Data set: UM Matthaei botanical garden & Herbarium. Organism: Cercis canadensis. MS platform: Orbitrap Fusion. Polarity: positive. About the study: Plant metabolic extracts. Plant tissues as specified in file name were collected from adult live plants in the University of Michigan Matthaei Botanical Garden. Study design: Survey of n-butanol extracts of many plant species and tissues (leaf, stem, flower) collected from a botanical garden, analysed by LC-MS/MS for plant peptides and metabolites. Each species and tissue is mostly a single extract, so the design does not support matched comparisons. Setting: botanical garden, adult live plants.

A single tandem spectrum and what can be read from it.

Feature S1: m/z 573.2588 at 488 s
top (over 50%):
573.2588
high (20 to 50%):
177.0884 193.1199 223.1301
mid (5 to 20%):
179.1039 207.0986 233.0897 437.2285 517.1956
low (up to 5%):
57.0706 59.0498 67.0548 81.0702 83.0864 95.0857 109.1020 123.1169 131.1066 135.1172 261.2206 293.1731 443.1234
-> Ion C29H43NaO8P+, likely [M+Na]+ of C29H43O8P; structure open. This ion alone may not settle the call.
Peak formulas, by exact mass: m/z 57.0706 C4H9+; m/z 59.0498 C3H7O+; m/z 67.0548 C5H7+; m/z 81.0702 C6H9+; m/z 83.0864 C6H11+; m/z 95.0857 C7H11+; m/z 109.1020 C8H13+; m/z 123.1169 C9H15+; m/z 131.1066 C7H15O2+; m/z 135.1172 C10H15+; m/z 177.0884 C9H14NaO2+; m/z 179.1039 C9H16NaO2+; m/z 193.1199 C10H18NaO2+; m/z 207.0986 C10H16NaO3+; m/z 223.1301 C11H20NaO3+; m/z 293.1731 C15H26NaO4+; m/z 443.1234 C21H25NaO7P+; m/z 517.1956 C25H35NaO8P+ (C4H8 lost); m/z 573.2588 C29H43NaO8P+ precursor
